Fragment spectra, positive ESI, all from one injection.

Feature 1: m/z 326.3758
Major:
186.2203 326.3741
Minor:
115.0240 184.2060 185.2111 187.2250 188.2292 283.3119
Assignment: Candidate ion formulas, none certain: C22H48N+ 0.36. Elutes at 793 s.

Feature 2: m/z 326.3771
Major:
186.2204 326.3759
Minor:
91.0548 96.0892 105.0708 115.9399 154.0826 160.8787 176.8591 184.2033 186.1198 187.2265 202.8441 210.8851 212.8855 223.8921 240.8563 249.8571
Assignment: Candidate ion formulas, none certain: C22H48N+ 0.16. Elutes at 800 s.

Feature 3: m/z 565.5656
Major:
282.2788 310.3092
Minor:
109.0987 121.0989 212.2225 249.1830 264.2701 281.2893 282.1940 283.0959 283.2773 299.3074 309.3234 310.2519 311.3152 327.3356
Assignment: [M+H]+ of C36H72N2O2; probably N-[2-(hexadecanoylamino)ethyl]octadecanamide, CCCCCCCCCCCCCCCCCC(=O)NCCNC(=O)CCCCCCCCCCCCCCC or a near isomer. Elutes at 615 s.
Candidates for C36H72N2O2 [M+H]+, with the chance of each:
N-[2-(hexadecanoylamino)ethyl]octadecanamide, CCCCCCCCCCCCCCCCCC(=O)NCCNC(=O)CCCCCCCCCCCCCCC (0.73)
not listed (0.27)
Peak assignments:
264.2701 = C18H34N+
282.2788 = C18H36NO+
283.2773 = C17H35N2O+
299.3074 = C18H39N2O+
310.3092 = C20H40NO+
327.3356 = C20H43N2O+

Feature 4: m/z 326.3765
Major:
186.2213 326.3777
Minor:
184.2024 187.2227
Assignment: Tentatively Didecyl-dimethylammonium, CCCCCCCCCC[N+](C)(C)CCCCCCCCCC or a related isomer (C22H48N, [M]+). Elutes at 704 s.
Candidates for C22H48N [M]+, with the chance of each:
Didecyl-dimethylammonium, CCCCCCCCCC[N+](C)(C)CCCCCCCCCC (0.51)
not listed (0.49)
Peak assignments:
186.2213 = C12H28N+ (C10H20 lost)
326.3777 = C22H48N+ (precursor)

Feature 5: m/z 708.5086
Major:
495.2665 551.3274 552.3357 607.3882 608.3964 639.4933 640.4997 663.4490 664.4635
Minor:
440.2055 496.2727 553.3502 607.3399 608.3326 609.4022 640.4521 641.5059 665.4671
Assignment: Neutral losses: C2H7N to 663.4490. Candidate ion formulas, none certain: C40H70NO9+ 0.17. Elutes at 705 s.

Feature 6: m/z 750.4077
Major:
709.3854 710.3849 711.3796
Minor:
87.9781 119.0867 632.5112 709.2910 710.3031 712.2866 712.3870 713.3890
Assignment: Candidate ion formulas, none certain: C39H60NO13+ 0.20. Elutes at 641 s.

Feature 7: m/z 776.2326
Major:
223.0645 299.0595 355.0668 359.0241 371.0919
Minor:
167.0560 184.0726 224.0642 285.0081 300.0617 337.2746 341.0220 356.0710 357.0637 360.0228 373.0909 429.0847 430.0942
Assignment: Reads as siloxane background ion. Elutes at 612 s.

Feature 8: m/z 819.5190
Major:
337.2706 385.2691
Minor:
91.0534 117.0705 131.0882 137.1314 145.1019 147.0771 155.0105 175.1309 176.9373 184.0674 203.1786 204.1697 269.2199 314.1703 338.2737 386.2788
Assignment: Tentative composition C46H76O10P+. Another ion of the same compound would help confirm this. Elutes at 795 s.
Peak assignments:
91.0534 = C7H7+
117.0705 = C9H9+
137.1314 = C10H17+
145.1019 = C11H13+
155.0105 = C3H8O5P+
203.1786 = C15H23+

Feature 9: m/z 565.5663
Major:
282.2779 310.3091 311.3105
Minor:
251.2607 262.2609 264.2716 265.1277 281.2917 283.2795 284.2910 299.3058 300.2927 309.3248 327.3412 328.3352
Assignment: [M+H]+ of C36H72N2O2; probably N-[2-(hexadecanoylamino)ethyl]octadecanamide, CCCCCCCCCCCCCCCCCC(=O)NCCNC(=O)CCCCCCCCCCCCCCC or a near isomer. Elutes at 616 s.
Candidates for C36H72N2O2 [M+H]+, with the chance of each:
N-[2-(hexadecanoylamino)ethyl]octadecanamide, CCCCCCCCCCCCCCCCCC(=O)NCCNC(=O)CCCCCCCCCCCCCCC (0.73)
not listed (0.27)
Peak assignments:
264.2716 = C18H34N+
282.2779 = C18H36NO+
299.3058 = C18H39N2O+
309.3248 = C20H41N2+
310.3091 = C20H40NO+
327.3412 = C20H43N2O+

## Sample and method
Sample origin: Mus musculus
MS platform: maXis
Extract: methanol-water (7:3)
Health: healthy
Background: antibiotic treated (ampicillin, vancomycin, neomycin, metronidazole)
Material: jejunum
Method: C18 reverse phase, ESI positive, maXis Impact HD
Treatment: gavage of Taurocholic acid
Project: Antibiotic Mice All Tissue
Tags: Antibiotics, Bile Acids, Mice tissue
Repository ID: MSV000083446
